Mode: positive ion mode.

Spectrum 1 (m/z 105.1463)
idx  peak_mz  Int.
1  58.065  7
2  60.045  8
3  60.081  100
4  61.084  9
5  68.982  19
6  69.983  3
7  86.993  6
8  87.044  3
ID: No confident formula. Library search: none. RT = 1.2 min

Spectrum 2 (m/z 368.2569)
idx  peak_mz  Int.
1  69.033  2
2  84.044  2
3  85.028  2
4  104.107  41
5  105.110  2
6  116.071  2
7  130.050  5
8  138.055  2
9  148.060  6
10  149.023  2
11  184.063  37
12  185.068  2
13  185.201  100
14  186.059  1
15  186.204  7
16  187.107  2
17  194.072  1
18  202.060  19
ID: Small ions: 130.050 C5H8NO3+, 104.107 C5H14NO+. Often a marker: 104.107 (choline); isomers are possible. No confident formula. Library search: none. RT = 1.3 min

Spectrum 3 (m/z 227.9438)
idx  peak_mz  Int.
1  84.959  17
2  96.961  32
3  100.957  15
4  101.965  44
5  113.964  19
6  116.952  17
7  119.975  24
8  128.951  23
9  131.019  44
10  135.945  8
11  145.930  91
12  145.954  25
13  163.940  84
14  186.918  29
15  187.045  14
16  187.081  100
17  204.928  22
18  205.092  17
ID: Likely inorganic or metal-containing ion. Confidence 0.65. RT = 0.9 min

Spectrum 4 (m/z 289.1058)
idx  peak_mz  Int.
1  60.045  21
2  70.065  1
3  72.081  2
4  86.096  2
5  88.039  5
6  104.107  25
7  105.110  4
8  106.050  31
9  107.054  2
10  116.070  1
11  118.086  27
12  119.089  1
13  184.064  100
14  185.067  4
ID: Small ions: 118.086 C5H12NO2+, 106.050 C3H8NO3+, 104.107 C5H14NO+, 60.045 C2H6NO+. Often a marker: 104.107 (choline); isomers are possible. Tentative formulas, best first: C11H18ClN4O3+, score 0.12; C15H14N4NaO+, score 0.08. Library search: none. RT = 1.3 min

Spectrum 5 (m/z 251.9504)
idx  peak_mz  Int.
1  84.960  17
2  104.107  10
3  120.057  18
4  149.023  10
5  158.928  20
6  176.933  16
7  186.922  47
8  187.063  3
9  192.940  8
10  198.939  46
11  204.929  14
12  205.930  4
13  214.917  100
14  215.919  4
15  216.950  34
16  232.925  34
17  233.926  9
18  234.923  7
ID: Likely inorganic or metal-containing ion. Confidence 0.80. RT = 1.1 min

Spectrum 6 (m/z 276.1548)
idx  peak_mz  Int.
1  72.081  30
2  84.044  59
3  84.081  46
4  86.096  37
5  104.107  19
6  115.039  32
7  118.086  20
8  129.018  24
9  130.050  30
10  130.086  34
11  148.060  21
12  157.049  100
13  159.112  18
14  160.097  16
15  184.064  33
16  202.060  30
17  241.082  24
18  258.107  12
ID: Small ions: 160.097 C7H14NO3+, 159.112 C7H15N2O2+, 157.049 C7H9O4+, 130.086 C6H12NO2+, 130.050 C5H8NO3+, 129.018 C5H5O4+, 118.086 C5H12NO2+, 115.039 C5H7O3+, 104.107 C5H14NO+, 86.096 C5H12N+, 84.081 C5H10N+, 84.044 C4H6NO+, 72.081 C4H10N+. Often a marker: 104.107 (choline), 86.096 (leucine or isoleucine immonium), 84.081 (lysine or pipecolate immonium); isomers are possible. No confident formula. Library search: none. RT = 1.3 min

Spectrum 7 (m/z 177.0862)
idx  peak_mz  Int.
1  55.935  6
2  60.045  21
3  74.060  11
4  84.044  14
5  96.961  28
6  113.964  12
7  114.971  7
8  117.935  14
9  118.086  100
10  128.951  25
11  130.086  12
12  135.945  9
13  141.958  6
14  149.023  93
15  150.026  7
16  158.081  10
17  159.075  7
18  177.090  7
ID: Tentative composition C6H13N2O4+. This spectrum alone may not be enough to confirm it. Much of the strong signal is not assigned to this ion. RT = 1.3 min

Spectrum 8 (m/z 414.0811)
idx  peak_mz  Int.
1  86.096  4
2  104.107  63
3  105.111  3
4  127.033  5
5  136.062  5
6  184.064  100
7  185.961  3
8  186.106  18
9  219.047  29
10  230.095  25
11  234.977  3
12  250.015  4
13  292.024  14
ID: Small ions: 104.107 C5H14NO+. Often a marker: 104.107 (choline); isomers are possible. Tentative formulas, best first: C12H20N3O11S+, score 0.32. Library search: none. RT = 1.4 min

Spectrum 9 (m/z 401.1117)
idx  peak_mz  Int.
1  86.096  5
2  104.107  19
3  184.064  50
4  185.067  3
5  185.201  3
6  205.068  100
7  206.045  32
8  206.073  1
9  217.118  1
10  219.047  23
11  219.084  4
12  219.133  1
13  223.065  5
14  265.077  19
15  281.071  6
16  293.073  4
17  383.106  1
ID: Small ions: 104.107 C5H14NO+, 86.096 C5H12N+. Often a marker: 104.107 (choline); isomers are possible. No confident formula. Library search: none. RT = 1.4 min

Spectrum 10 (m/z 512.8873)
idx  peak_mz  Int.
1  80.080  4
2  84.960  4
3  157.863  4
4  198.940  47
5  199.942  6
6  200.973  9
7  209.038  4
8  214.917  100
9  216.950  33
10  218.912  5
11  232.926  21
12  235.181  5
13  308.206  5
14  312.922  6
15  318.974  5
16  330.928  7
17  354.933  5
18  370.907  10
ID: Likely inorganic or metal-containing ion. Confidence 0.80. RT = 1.1 min

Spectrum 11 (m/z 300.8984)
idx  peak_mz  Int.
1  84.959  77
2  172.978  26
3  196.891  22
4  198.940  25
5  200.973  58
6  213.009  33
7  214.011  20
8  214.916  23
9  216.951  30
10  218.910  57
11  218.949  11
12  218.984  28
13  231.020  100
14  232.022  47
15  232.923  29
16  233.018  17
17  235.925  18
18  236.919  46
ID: Likely inorganic or metal-containing ion. Confidence 0.80. RT = 1.0 min

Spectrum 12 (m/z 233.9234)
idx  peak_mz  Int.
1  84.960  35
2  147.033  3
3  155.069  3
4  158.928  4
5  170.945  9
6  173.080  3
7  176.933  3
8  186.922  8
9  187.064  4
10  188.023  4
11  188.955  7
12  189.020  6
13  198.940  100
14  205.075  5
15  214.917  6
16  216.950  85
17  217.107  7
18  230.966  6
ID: Likely inorganic or metal-containing ion. Confidence 0.80. RT = 1.0 min

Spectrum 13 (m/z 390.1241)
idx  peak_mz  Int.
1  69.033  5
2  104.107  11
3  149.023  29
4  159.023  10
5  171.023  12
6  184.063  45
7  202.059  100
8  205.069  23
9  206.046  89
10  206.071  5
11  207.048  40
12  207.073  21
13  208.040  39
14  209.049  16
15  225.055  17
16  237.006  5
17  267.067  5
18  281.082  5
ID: Small ions: 104.107 C5H14NO+, 69.033 C4H5O+. No confident formula. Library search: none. RT = 1.3 min

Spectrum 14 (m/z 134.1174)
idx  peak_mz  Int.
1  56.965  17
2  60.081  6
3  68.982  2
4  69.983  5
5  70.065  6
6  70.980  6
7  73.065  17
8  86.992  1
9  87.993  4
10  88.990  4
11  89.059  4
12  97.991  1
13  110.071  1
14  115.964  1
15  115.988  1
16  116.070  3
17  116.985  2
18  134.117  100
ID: C6H16NO2+; most likely C6H15NO2 as [M+H]+. No structure assigned. RT = 1.1 min

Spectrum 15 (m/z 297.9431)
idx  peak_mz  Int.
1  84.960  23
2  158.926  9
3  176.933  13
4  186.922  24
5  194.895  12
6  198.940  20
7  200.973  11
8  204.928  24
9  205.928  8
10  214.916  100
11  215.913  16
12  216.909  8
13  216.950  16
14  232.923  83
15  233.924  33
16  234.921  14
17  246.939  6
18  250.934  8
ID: Likely inorganic or metal-containing ion. Confidence 0.65. RT = 1.0 min

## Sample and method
The study covers: Aspergillaceae sp., Meruliaceae sp.
Acquired on: Q Exactive Plus
Preparation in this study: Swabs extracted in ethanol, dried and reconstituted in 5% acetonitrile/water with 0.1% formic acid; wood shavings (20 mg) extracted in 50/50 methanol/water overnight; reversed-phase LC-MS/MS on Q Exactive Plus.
Sample metadata: extract: ethanol swab extract; method: reverse phase LC-MS/MS, Q Exactive Plus; material: surface swab of wetted wood coupon (microbial growth)
Dataset: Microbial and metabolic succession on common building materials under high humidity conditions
Tags: metabolomics, built environment, wood
